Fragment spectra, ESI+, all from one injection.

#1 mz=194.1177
58.0649 47 C3H8N+ (C8H8O2 lost)
107.0486 147 C7H7O+ (C4H9NO lost)
116.9940 49
134.8922 59
135.0049 93
135.0437 671 C8H7O2+ (C3H9N lost)
152.9035 48
162.8991 17
175.9194 66
176.0316 24
180.9098 28
194.1174 999 precursor
Result: Tentatively (4-carboxyphenyl)methyl-trimethylazanium, C[N+](C)(C)Cc1ccc(C(=O)O)cc1 (C11H16NO2, [M]+). A better scan would help confirm this. Estimated probability 0.53. Retention 2.9 min.
Ranked candidates for C11H16NO2 [M]+: 53% (4-carboxyphenyl)methyl-trimethylazanium, C[N+](C)(C)Cc1ccc(C(=O)O)cc1; 6% (3-carboxyphenyl)methyl-trimethylazanium, C[N+](C)(C)Cc1cccc(C(=O)O)c1; 41% other

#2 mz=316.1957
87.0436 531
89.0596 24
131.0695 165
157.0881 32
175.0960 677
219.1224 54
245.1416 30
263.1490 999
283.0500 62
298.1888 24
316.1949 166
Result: Low-mass fragments fit 87.0436 C4H7O2+. Formula: undetermined. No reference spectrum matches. Retention 3.6 min.

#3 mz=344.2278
87.0443 103 C4H7O2+
98.9846 15
131.0698 16
133.0862 25
175.0964 325 C8H15O4+ (C6H19NO4 lost)
245.1457 39
247.1203 14
263.1498 649 C12H23O6+ (C2H11NO2 lost)
281.1605 14
283.1724 29 C12H27O7+ (C2H7NO lost)
326.2193 145
327.1729 23
327.1982 42 C14H31O8+ (NH3 lost)
344.2290 999 precursor
Result: Tentatively heptaethylene glycol, OCCOCCOCCOCCOCCOCCOCCO (C14H30O8, [M+NH4]+). Estimated probability 0.50. Retention 3.6 min.
Ranked candidates for C14H30O8 [M+NH4]+: 50% heptaethylene glycol, OCCOCCOCCOCCOCCOCCOCCO; 50% other

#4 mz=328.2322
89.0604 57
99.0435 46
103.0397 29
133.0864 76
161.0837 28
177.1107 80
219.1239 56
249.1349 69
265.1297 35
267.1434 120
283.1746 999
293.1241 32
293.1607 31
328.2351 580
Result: Neutral losses: C2H7N to 283.1746. Low-mass fragments fit 89.0604 C4H9O2+. Formula: undetermined. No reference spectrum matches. Retention 3.8 min.

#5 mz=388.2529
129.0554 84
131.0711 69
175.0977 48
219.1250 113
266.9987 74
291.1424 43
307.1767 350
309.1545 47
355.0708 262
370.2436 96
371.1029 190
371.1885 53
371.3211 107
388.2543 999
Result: Formula: undetermined. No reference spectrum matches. Retention 3.8 min.

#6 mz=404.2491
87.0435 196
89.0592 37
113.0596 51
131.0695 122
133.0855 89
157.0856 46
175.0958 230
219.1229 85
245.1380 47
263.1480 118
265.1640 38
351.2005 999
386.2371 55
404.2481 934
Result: Low-mass fragments fit 87.0435 C4H7O2+. Formula: undetermined. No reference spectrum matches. Retention 3.8 min.

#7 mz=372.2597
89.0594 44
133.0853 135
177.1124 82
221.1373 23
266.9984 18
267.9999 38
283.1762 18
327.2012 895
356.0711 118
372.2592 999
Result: Neutral losses: C2H7N to 327.2012. Formula: undetermined. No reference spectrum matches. Retention 3.9 min.

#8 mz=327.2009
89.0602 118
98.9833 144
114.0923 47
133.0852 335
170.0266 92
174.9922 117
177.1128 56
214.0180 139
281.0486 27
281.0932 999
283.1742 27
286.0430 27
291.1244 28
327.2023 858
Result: Composition C14H31O8+; not identified further. Retention 3.9 min.

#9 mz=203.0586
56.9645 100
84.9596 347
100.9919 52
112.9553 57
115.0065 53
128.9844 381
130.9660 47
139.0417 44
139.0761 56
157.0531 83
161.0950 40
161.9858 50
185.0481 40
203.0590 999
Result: Reads as calcium adduct ion (CaC7H15O4+). Estimated probability 0.66. Retention 4.0 min.

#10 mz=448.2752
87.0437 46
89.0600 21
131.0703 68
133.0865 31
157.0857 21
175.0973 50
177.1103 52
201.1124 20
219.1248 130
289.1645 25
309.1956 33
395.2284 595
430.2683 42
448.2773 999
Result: Low-mass fragments fit 131.0703 C6H11O3+, 87.0437 C4H7O2+. Formula: undetermined. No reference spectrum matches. Retention 4.0 min.

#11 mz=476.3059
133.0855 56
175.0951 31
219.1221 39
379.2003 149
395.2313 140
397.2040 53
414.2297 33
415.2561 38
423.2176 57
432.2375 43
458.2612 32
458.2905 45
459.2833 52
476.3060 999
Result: Best ion formula, uncertain: C20H46NO11+. Retention 4.0 min.

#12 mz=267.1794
89.0593 257 C4H9O2+ (C8H18O4 lost)
97.0668 26
99.0452 26
99.0807 42 C6H11O+ (C6H16O5 lost)
133.0866 280 C6H13O3+ (C6H14O3 lost)
143.1052 50 C8H15O2+ (C4H12O4 lost)
151.0947 109
219.1602 31
230.8906 32
239.1544 49
248.8670 33
249.1697 165 C12H25O5+ (H2O lost)
249.1762 83
267.1797 999 precursor
Result: Likely formula C12H26O6 ([M+H]+, ion C12H27O6+). Estimated probability 0.83. Retention 4.1 min.
Ranked candidates for C12H26O6 [M+H]+: 5% CCC(CO)(CO)COCC(CO)(CO)CCO (in silico); 3% CCC(CO)(CO)COCCOCCOCCO; 3% CCC(CO)(CO)COCC(CO)(CO)C(C)O (in silico); 89% other

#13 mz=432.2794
89.0595 51 C4H9O2+
133.0853 156 C6H13O3+
177.1128 102 C8H17O4+
221.1372 33
327.2010 24
371.2301 52
371.3165 21
397.2087 24
415.2539 999 C18H39O10+ (NH3 lost)
432.2804 595 precursor
Result: Likely Nonaethylene glycol, OCCOCCOCCOCCOCCOCCOCCOCCOCCO (C18H38O10, [M+NH4]+). Estimated probability 0.84. Retention 4.2 min.
Ranked candidates for C18H38O10 [M+NH4]+: 84% Nonaethylene glycol, OCCOCCOCCOCCOCCOCCOCCOCCOCCO; 16% other

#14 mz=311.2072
89.0599 136 C4H9O2+
99.0798 41 C6H11O+
107.0712 15
117.0900 11 C6H13O2+ (C8H18O5 lost)
133.0860 122 C6H13O3+ (C8H18O4 lost)
143.1051 14 C8H15O2+ (C6H16O5 lost)
151.0958 16 C6H15O4+ (C8H16O3 lost)
177.1145 71
195.1237 94
223.0351 19
267.1803 13 C12H27O6+ (C2H4O lost)
283.1746 37 C12H27O7+ (C2H4 lost)
293.1964 84 C14H29O6+ (H2O lost)
311.2071 999 precursor
Result: Likely formula C14H30O7 ([M+H]+, ion C14H31O7+). A better scan would help confirm this. Estimated probability 0.91. Retention 4.3 min.
Ranked candidates for C14H30O7 [M+H]+: 44% CCC(CO)(CO)COCCOCCOCCOCCO; 56% other

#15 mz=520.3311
89.0598 20
133.0855 115 C6H13O3+
177.1119 54 C8H17O4+
221.1399 21
459.2741 42
467.2431 15
502.2862 23
503.3077 677 C22H47O12+ (NH3 lost)
504.1139 18
520.3328 999 precursor
Result: Likely undecaethylene glycol, OCCOCCOCCOCCOCCOCCOCCOCCOCCOCCOCCO (C22H46O12, [M+NH4]+). Estimated probability 0.83. Retention 4.4 min.
Ranked candidates for C22H46O12 [M+NH4]+: 83% undecaethylene glycol, OCCOCCOCCOCCOCCOCCOCCOCCOCCOCCOCCO; 17% other

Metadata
Organism or sample type: Escherichia coli
Mass spectrometer: TripleTOF 6600
This injection: strain: W3110; time: 5 h (logarithmic phase)
Dataset: Multi-omics of E coli W3110 microbeMASST submission
